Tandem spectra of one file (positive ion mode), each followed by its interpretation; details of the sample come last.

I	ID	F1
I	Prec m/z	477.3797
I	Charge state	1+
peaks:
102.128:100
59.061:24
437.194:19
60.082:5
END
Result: Tentative composition C26H53O7+. Another ion of the same compound would help confirm this. Much of the strong signal is not assigned to this ion. It comes off at 2.1 min.

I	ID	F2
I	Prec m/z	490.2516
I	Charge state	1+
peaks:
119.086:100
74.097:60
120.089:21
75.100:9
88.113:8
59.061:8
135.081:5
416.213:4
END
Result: By mass alone: 119.086 C9H11+, 88.113 C5H14N+, 74.097 C4H12N+, 59.061 C2H7N2+. It comes off at 2.1 min.

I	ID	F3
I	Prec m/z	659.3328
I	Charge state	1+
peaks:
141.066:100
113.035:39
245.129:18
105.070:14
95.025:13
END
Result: By mass alone: 141.066 C6H9N2O2+, 113.035 C4H5N2O2+, 105.070 C8H9+, 95.025 C4H3N2O+. It comes off at 2.1 min.

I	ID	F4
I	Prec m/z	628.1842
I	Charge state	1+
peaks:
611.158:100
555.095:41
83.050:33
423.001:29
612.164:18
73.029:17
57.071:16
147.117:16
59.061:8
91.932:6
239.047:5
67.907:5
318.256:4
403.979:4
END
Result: Ranked ion formulas (unconfirmed): C22H34N3O18+, score 0.54. Assuming C22H34N3O18+: fragment formulas: 611.158 C22H31N2O18+, 555.095 C18H23N2O18+, 423.001 C8H11N2O18+, 239.047 C13H7N2O3+, 147.117 C11H15+, 83.050 C5H7O+, 73.029 C3H5O2+, 59.061 C2H7N2+, 57.071 C4H9+. Losses from the precursor: NH3 to 611.158. It comes off at 2.1 min.

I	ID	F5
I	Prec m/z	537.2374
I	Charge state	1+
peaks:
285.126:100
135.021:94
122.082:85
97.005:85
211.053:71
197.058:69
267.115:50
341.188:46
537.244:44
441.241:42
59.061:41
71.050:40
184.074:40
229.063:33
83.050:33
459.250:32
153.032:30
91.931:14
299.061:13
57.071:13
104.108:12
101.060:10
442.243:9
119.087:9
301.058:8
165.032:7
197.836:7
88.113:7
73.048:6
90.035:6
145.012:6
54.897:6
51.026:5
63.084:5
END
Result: By mass alone: 122.082 C4H12NO3+, 119.087 C9H11+, 104.108 C5H14NO+, 90.035 C6H4N+, 88.113 C5H14N+, 71.050 C4H7O+, 59.061 C2H7N2+, 57.071 C4H9+. It comes off at 2.1 min.

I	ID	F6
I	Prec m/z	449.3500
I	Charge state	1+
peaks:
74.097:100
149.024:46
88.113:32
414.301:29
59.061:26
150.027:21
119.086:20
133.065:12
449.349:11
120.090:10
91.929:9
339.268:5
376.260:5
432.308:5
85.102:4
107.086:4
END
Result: By mass alone: 119.086 C9H11+, 88.113 C5H14N+, 74.097 C4H12N+, 59.061 C2H7N2+. It comes off at 2.1 min.

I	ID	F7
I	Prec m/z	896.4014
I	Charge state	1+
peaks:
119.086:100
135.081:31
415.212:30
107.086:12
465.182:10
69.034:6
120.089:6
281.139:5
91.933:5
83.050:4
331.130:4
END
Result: By mass alone: 119.086 C9H11+, 107.086 C8H11+, 69.034 C4H5O+. It comes off at 2.1 min.

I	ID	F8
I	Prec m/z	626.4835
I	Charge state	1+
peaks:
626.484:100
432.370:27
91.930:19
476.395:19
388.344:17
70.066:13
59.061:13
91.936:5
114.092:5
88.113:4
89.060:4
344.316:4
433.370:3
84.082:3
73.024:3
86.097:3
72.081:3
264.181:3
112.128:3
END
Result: By mass alone: 89.060 C4H9O2+, 88.113 C5H14N+, 86.097 C5H12N+, 84.082 C5H10N+, 72.081 C4H10N+, 70.066 C4H8N+, 59.061 C2H7N2+. It comes off at 2.1 min.

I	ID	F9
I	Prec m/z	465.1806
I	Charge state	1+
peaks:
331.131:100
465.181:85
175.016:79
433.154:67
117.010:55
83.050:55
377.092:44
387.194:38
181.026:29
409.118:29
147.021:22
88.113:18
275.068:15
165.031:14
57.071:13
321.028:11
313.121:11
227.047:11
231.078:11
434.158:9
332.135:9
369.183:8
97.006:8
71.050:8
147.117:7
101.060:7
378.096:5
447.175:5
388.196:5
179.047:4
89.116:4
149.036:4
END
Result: Tentative composition C20H35O8P2+. Another ion of the same compound would help confirm this. It comes off at 2.2 min.
Peak formulas, by exact mass: m/z 465.181 precursor; m/z 433.154 C19H31O7P2+ (CH4O lost); m/z 409.118 C16H27O8P2+ (C4H8 lost); m/z 377.092 C15H23O7P2+ (C5H12O lost); m/z 369.183 C19H30O5P+ (CH5O3P lost); m/z 321.028 C11H15O7P2+ (C9H20O lost); m/z 313.121 C15H22O5P+ (C5H13O3P lost); m/z 231.078 C10H16O4P+; m/z 227.047 C10H12O4P+; m/z 181.026 C5H10O5P+; m/z 179.047 C6H12O4P+; m/z 175.016 C6H8O4P+; m/z 165.031 C5H10O4P+; m/z 149.036 C5H10O3P+; m/z 147.117 C11H15+; m/z 147.021 C5H8O3P+; m/z 101.060 C5H9O2+; m/z 97.006 CH6O3P+; m/z 83.050 C5H7O+; m/z 71.050 C4H7O+; m/z 57.071 C4H9+

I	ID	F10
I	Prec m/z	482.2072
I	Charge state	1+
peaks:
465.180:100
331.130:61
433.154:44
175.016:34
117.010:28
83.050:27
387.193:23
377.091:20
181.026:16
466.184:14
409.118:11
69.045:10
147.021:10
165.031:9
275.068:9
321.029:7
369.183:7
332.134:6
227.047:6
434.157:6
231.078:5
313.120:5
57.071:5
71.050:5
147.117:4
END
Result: Tentative composition C20H38NO8P2+. It comes off at 2.2 min.
Peak formulas, by exact mass: m/z 465.180 C20H35O8P2+ (NH3 lost); m/z 433.154 C19H31O7P2+ (CH7NO lost); m/z 409.118 C16H27O8P2+ (C4H11N lost); m/z 369.183 C19H30O5P+ (CH8NO3P lost); m/z 313.120 C15H22O5P+ (C5H16NO3P lost); m/z 231.078 C10H16O4P+; m/z 227.047 C10H12O4P+; m/z 181.026 C5H10O5P+; m/z 175.016 C6H8O4P+; m/z 165.031 C5H10O4P+; m/z 147.117 C11H15+; m/z 147.021 C5H8O3P+; m/z 83.050 C5H7O+; m/z 71.050 C4H7O+; m/z 57.071 C4H9+

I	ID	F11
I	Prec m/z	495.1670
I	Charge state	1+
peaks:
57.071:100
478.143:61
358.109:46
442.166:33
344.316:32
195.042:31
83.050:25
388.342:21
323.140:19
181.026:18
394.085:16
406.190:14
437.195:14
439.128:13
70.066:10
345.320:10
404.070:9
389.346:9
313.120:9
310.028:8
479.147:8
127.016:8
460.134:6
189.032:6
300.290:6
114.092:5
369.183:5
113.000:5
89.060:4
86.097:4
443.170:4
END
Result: C21H34Cl3N4O3+; most likely C21H30Cl3N3O3 as [M+NH4]+. No structure assigned. It comes off at 2.2 min.
Possible structures for C21H30Cl3N3O3 [M+NH4]+ (probability): 21% CC(C)(C)C(=O)Nc1c(Cl)c(NC(=O)C(C)(C)C)c(Cl)c(NC(=O)C(C)(C)C)c1Cl (in silico); 79% none of these
Peak formulas, by exact mass: m/z 478.143 C21H31Cl3N3O3+ (NH3 lost); m/z 460.134 C21H29Cl3N3O2+ (H2O + NH3 lost); m/z 406.190 C18H32Cl2N4O2+•; m/z 394.085 C16H23Cl3N3O2+ (C5H11NO lost); m/z 369.183 C15H31Cl2N4O2+ (C6H3ClO lost); m/z 358.109 C16H22Cl2N3O2+ (C5H12ClNO lost); m/z 323.140 C13H25Cl2N4O+ (C8H9ClO2 lost); m/z 313.120 C11H23Cl2N4O2+ (C10H11ClO lost); m/z 310.028 C11H15Cl3N3O+ (C10H19NO2 lost); m/z 114.092 C6H12NO+; m/z 113.000 C2H6ClO3+; m/z 86.097 C5H12N+; m/z 83.050 C5H7O+; m/z 70.066 C4H8N+; m/z 57.071 C4H9+

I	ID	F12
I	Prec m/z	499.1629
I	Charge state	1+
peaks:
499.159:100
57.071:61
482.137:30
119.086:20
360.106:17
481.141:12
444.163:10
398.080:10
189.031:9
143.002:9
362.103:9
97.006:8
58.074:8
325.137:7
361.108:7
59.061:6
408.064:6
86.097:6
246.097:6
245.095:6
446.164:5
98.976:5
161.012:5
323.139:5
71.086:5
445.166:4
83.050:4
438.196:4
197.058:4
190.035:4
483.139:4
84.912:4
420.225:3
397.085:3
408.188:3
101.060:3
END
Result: Reads as metal adduct ion. It comes off at 2.2 min.

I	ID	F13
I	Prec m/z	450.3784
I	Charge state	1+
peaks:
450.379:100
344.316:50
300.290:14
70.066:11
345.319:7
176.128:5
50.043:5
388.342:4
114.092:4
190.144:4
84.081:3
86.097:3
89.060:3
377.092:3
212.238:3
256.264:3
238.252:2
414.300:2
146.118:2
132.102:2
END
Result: Tentatively CCCCCCCCCCCCN(CCOCCOCCO)CCOCCOCCO or a related isomer (C24H51NO6, [M+H]+). It comes off at 2.2 min.
Possible structures for C24H51NO6 [M+H]+ (probability): 40% CCCCCCCCCCCCN(CCOCCOCCO)CCOCCOCCO; 4% CCCCCCCCCCCCN(CCOCCO)CCOCCOCCOCCO (in silico); 56% none of these
Peak formulas, by exact mass: m/z 450.379 precursor; m/z 388.342 C22H46NO4+ (C2H6O2 lost); m/z 344.316 C20H42NO3+ (C4H10O3 lost); m/z 300.290 C18H38NO2+ (C6H14O4 lost); m/z 256.264 C16H34NO+ (C8H18O5 lost); m/z 212.238 C14H30N+; m/z 190.144 C9H20NO3+; m/z 176.128 C8H18NO3+; m/z 146.118 C7H16NO2+; m/z 132.102 C6H14NO2+; m/z 114.092 C6H12NO+; m/z 86.097 C5H12N+; m/z 84.081 C5H10N+; m/z 70.066 C4H8N+

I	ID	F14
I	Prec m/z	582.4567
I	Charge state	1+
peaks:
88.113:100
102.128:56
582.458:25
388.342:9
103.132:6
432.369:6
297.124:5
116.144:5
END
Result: Ranked ion formulas (unconfirmed): C30H64NO9+, score 0.24. By mass alone: 102.128 C6H16N+, 88.113 C5H14N+. It comes off at 2.2 min.

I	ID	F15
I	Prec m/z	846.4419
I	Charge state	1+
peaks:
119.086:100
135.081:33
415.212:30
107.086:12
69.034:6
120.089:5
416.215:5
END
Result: By mass alone: 119.086 C9H11+, 107.086 C8H11+, 69.034 C4H5O+. It comes off at 2.2 min.

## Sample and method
Organism: Homo sapiens
Acquired on: Q-Exactive
Preparation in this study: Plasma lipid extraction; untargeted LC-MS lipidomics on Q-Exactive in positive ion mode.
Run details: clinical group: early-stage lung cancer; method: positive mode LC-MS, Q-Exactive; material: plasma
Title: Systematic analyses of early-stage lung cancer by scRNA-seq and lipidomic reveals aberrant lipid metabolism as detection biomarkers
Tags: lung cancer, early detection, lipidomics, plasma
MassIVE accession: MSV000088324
